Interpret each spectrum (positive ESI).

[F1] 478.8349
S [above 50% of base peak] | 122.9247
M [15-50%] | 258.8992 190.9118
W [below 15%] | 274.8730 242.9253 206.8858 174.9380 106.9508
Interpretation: Reads as inorganic or metal-containing ion. RT = 61 s

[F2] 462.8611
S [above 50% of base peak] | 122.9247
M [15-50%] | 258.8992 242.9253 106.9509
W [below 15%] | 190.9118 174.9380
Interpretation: Reads as inorganic or metal-containing ion. RT = 62 s

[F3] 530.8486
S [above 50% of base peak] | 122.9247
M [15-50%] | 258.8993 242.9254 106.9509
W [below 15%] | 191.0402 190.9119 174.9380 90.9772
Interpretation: Reads as inorganic or metal-containing ion. RT = 62 s

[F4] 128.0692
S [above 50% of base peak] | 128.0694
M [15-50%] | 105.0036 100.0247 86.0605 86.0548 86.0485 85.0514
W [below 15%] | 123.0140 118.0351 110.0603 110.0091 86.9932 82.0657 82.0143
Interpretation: Fragments with one fitting formula: 110.0603 C6H8NO+, 86.0605 C4H8NO+, 82.0657 C5H8N+. No confident formula. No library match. RT = 64 s

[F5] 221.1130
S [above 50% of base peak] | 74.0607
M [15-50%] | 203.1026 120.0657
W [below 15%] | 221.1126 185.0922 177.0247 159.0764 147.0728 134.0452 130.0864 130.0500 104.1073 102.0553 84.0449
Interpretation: [M+H]+ of C8H16N2O5; a weak lead is threonyl-threonine, CC(O)C(N)C(=O)NC(C(=O)O)C(C)O or something close to it. RT = 65 s.
Fragment ions: 221.1126 C8H17N2O5+ precursor | 203.1026 C8H15N2O4+ (loss of H2O) | 159.0764 C6H11N2O3+ (loss of C2H6O2) | 134.0452 C4H8NO4+ (loss of C4H9NO) | 130.0500 C5H8NO3+ (loss of C3H9NO2) | 120.0657 C4H10NO3+ | 102.0553 C4H8NO2+ | 84.0449 C4H6NO+ | 74.0607 C3H8NO+
Structure candidates for C8H16N2O5 [M+H]+, most likely first: threonyl-threonine, CC(O)C(N)C(=O)NC(C(=O)O)C(C)O (0.63) | CC(O)C(N)C(=O)OC(C)C(N)C(=O)O (0.03) | other (0.34)

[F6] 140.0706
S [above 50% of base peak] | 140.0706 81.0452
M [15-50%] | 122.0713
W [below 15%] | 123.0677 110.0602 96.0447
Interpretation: Best ion formula, uncertain: C7H10NO2+. RT = 66 s

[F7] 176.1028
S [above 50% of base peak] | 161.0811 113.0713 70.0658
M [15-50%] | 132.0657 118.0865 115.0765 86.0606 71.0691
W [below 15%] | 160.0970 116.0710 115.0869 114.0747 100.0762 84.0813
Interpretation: [M+H]+ of C6H13N3O3; a weak lead is Citrulline, NC(=O)NCCCC(N)C(=O)O or something close to it. Class: Carboxylic acids and derivatives. RT = 67 s.
Fragment ions: 132.0657 C5H10NO3+ (loss of CH4N2) | 118.0865 C5H12NO2+ (loss of CH2N2O) | 116.0710 C5H10NO2+ (loss of CH4N2O) | 115.0869 C5H11N2O+ (loss of CH3NO2) | 113.0713 C5H9N2O+ (loss of CH5NO2) | 100.0762 C5H10NO+ (loss of CH4N2O2) | 86.0606 C4H8NO+ (loss of C2H6N2O2) | 84.0813 C5H10N+ (loss of CH4N2O3) | 70.0658 C4H8N+
Structure candidates for C6H13N3O3 [M+H]+, most likely first: Citrulline, NC(=O)NCCCC(N)C(=O)O (0.26) | other (0.74)

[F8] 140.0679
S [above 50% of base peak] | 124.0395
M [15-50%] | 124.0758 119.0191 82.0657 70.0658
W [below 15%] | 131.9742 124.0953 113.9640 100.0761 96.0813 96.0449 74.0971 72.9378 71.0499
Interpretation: Fragments with one fitting formula: 100.0761 C5H10NO+, 96.0449 C5H6NO+. No confident formula. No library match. RT = 69 s

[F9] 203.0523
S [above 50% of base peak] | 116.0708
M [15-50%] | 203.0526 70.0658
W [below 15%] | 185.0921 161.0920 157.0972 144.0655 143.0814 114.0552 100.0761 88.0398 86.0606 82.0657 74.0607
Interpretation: No confident formula. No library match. RT = 70 s

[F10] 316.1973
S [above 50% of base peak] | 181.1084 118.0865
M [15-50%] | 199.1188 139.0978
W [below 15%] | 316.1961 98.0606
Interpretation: Fragments with one fitting formula: 139.0978 C6H11N4+. Tentative formulas, best first: C13H26N5O4+ 0.09. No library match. RT = 74 s

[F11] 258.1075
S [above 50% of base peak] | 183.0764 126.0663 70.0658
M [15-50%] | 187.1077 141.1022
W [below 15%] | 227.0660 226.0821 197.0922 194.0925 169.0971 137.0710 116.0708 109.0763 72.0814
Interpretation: Mass differences fit C2H5NO2 to 183.0764, C5H8O4 to 126.0663. Fragments with one fitting formula: 169.0971 C8H13N2O2+, 141.1022 C7H13N2O+, 137.0710 C7H9N2O+, 126.0663 C5H8N3O+, 116.0708 C5H10NO2+. No confident formula. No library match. RT = 76 s

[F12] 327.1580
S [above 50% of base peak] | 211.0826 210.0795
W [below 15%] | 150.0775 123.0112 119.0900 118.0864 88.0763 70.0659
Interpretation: Fragments with one fitting formula: 150.0775 C6H8N5+, 118.0864 C5H12NO2+. No confident formula. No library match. RT = 78 s

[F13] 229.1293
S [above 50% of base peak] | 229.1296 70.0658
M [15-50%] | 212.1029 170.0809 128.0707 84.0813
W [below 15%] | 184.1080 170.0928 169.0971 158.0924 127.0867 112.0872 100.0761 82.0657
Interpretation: Likely formula C9H16N4O3 ([M+H]+, ion C9H17N4O3+). RT = 79 s.
Fragment ions: 229.1296 C9H17N4O3+ precursor | 212.1029 C9H14N3O3+ (loss of NH3) | 184.1080 C8H14N3O2+ (loss of CH3NO) | 170.0928 C7H12N3O2+ (loss of C2H5NO) | 170.0809 C8H12NO3+ (loss of CH5N3) | 169.0971 C8H13N2O2+ (loss of CH4N2O) | 158.0924 C6H12N3O2+ (loss of C3H5NO) | 128.0707 C6H10NO2+ | 127.0867 C6H11N2O+ | 112.0872 C5H10N3+ | 100.0761 C5H10NO+ | 84.0813 C5H10N+ | 82.0657 C5H8N+ | 70.0658 C4H8N+

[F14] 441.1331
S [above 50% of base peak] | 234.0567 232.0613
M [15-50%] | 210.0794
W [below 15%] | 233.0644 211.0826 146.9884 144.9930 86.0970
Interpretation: Best ion formula, uncertain: C14H30N2NaO8S2+. Class: Oxazinanes. RT = 80 s.
Fragment ions: 210.0794 C7H16NO4S+ | 144.9930 C3H6NaO3S+

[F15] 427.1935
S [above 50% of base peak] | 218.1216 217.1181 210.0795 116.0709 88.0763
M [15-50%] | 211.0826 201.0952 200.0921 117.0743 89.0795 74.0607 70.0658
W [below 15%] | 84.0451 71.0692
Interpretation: Fragments with one fitting formula: 116.0709 C5H10NO2+, 88.0763 C4H10NO+. No confident formula. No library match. RT = 81 s

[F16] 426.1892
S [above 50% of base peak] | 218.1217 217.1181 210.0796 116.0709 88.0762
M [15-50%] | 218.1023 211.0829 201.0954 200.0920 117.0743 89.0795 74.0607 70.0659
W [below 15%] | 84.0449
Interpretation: Fragments with one fitting formula: 116.0709 C5H10NO2+, 88.0762 C4H10NO+, 84.0449 C4H6NO+. No confident formula. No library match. RT = 82 s

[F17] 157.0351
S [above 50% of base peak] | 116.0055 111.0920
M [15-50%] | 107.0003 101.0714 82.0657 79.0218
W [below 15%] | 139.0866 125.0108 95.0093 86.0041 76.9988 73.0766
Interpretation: Ion formula C4H13O2S2+; adduct and structure open. A better scan would help confirm this. Much of the strong signal is not assigned to this ion. RT = 83 s

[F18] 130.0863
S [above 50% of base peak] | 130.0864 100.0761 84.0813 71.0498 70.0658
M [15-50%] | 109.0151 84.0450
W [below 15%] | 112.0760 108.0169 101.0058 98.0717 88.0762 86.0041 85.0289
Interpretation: Tentatively 4-Acetamidobutanal, CC(=O)NCCCC=O (C6H11NO2, [M+H]+). RT = 85 s.
Fragment ions: 130.0864 C6H12NO2+ precursor | 112.0760 C6H10NO+ (loss of H2O) | 100.0761 C5H10NO+ (loss of CH2O) | 88.0762 C4H10NO+ (loss of C2H2O) | 85.0289 C4H5O2+ (loss of C2H7N) | 84.0813 C5H10N+ (loss of CH2O2) | 84.0450 C4H6NO+ (loss of C2H6O) | 71.0498 C4H7O+ (loss of C2H5NO) | 70.0658 C4H8N+ (loss of C2H4O2)
Structure candidates for C6H11NO2 [M+H]+, most likely first: 4-Acetamidobutanal, CC(=O)NCCCC=O (0.51) | other (0.49)

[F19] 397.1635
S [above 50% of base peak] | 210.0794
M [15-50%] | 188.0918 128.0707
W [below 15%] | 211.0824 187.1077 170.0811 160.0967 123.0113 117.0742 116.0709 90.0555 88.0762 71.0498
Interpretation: Fragments with one fitting formula: 128.0707 C6H10NO2+. Tentative formulas, best first: C15H29N2O8S+ 0.14. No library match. RT = 86 s

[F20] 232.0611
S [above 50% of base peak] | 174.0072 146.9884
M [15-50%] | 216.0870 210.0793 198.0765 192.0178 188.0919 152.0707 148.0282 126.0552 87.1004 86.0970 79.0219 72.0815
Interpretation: Fragments with one fitting formula: 152.0707 C8H10NO2+, 126.0552 C6H8NO2+. No confident formula. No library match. RT = 87 s

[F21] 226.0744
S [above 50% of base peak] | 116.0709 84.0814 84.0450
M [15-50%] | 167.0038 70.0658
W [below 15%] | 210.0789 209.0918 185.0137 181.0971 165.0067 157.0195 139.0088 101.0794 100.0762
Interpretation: Fragments with one fitting formula: 116.0709 C5H10NO2+, 100.0762 C5H10NO+. No confident formula. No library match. RT = 94 s

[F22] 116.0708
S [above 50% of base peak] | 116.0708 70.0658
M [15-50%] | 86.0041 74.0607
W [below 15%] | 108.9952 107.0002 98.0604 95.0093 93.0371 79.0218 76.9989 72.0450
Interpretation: Tentatively Proline, O=C(O)C1CCCN1 (C5H9NO2, [M+H]+). Class: Carboxylic acids and derivatives. RT = 99 s.
Fragment ions: 116.0708 C5H10NO2+ precursor | 74.0607 C3H8NO+ (loss of C2H2O) | 72.0450 C3H6NO+ (loss of C2H4O) | 70.0658 C4H8N+ (loss of CH2O2)
Structure candidates for C5H9NO2 [M+H]+, most likely first: Proline, O=C(O)C1CCCN1 (0.52) | 2-(prop-1-enylamino)acetic acid, CC=CNCC(=O)O (0.04) | other (0.44)

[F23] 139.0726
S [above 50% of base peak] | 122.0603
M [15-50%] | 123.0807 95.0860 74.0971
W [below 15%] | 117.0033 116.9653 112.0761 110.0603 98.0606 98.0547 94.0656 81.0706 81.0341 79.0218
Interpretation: Best ion formula, uncertain: C4H7N6+. May be an in-source fragment. Much of the strong signal is not assigned to this ion. RT = 100 s

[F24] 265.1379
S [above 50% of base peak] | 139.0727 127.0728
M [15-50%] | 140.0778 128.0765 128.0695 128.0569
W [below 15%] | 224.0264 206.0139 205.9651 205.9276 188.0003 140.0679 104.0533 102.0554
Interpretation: Tentatively Nc1nc(N)nc(NCNc2nc(N)nc(N)n2)n1 (C7H12N12, [M+H]+). RT = 101 s.
Structure candidates for C7H12N12 [M+H]+, most likely first: Nc1nc(N)nc(NCNc2nc(N)nc(N)n2)n1 (0.60) | other (0.40)

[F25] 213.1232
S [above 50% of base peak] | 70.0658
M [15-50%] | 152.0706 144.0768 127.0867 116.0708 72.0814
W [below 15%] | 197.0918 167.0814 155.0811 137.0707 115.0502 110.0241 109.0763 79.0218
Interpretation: Likely formula C10H16N2O3 ([M+H]+, ion C10H17N2O3+). Class: Carboxylic acids and derivatives. RT = 103 s.
Fragment ions: 197.0918 C9H13N2O3+ (loss of CH4) | 167.0814 C8H11N2O2+ (loss of C2H6O) | 155.0811 C7H11N2O2+ (loss of C3H6O) | 152.0706 C8H10NO2+ (loss of C2H7NO) | 137.0707 C7H9N2O+ (loss of C3H8O2) | 127.0867 C6H11N2O+ (loss of C4H6O2) | 116.0708 C5H10NO2+ (loss of C5H7NO) | 115.0502 C4H7N2O2+ (loss of C6H10O) | 110.0241 C5H4NO2+ | 109.0763 C6H9N2+ | 72.0814 C4H10N+ | 70.0658 C4H8N+

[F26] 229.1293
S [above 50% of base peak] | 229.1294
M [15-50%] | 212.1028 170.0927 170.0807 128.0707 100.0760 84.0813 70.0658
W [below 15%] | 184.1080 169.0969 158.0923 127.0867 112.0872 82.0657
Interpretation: Likely formula C9H16N4O3 ([M+H]+, ion C9H17N4O3+). Class: Carboxylic acids and derivatives. RT = 104 s.
Fragment ions: 229.1294 C9H17N4O3+ precursor | 212.1028 C9H14N3O3+ (loss of NH3) | 184.1080 C8H14N3O2+ (loss of CH3NO) | 170.0927 C7H12N3O2+ (loss of C2H5NO) | 170.0807 C8H12NO3+ (loss of CH5N3) | 169.0969 C8H13N2O2+ (loss of CH4N2O) | 158.0923 C6H12N3O2+ (loss of C3H5NO) | 128.0707 C6H10NO2+ | 127.0867 C6H11N2O+ | 112.0872 C5H10N3+ | 100.0760 C5H10NO+ | 84.0813 C5H10N+ | 82.0657 C5H8N+ | 70.0658 C4H8N+

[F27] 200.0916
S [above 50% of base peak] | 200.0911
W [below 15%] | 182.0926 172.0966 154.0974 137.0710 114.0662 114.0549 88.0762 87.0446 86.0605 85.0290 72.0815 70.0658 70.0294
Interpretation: Best ion formula, uncertain: C9H14NO4+. This ion alone may not settle the call. RT = 105 s.
Fragment ions: 200.0911 C9H14NO4+ precursor | 172.0966 C8H14NO3+ (loss of CO) | 114.0549 C5H8NO2+ (loss of C4H6O2) | 88.0762 C4H10NO+ | 87.0446 C4H7O2+ | 86.0605 C4H8NO+ | 85.0290 C4H5O2+ | 72.0815 C4H10N+ | 70.0658 C4H8N+ | 70.0294 C3H4NO+

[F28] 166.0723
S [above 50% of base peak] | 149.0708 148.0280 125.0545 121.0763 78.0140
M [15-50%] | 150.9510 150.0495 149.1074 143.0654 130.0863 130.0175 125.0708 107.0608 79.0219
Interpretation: Best ion formula, uncertain: C6H8N5O+. The call may need more than this one scan. Much of the strong signal is not assigned to this ion. RT = 106 s

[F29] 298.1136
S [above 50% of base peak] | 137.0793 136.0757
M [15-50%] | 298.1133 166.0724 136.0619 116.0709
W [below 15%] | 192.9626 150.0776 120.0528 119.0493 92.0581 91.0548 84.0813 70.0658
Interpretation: Mass differences fit C5H8O4 to 166.0724, C6H10O5 to 136.0619. Tentative formulas, best first: C11H16N5O5+ 0.69. Top candidate: [M+H]+ of C11H15N5O5. Under C11H16N5O5+: peaks explained: 166.0724 C6H8N5O+, 150.0776 C6H8N5+, 136.0757 C8H10NO+, 136.0619 C5H6N5+, 119.0493 C8H7O+, 116.0709 C5H10NO2+, 91.0548 C7H7+, 84.0813 C5H10N+, 70.0658 C4H8N+. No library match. RT = 108 s

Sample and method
Source: Streptomyces sp. 11-1-2
MS platform: Q Exactive
Sample: material: agar culture ethyl acetate extract; medium: yeast extract-malt extract-starch agar; time: 14 days; strain: 11-1-2; genotype: wild type
Project: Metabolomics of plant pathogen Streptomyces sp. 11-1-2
Keywords: Streptomyces, Phytotoxin, Plant pathogen, metabolomics
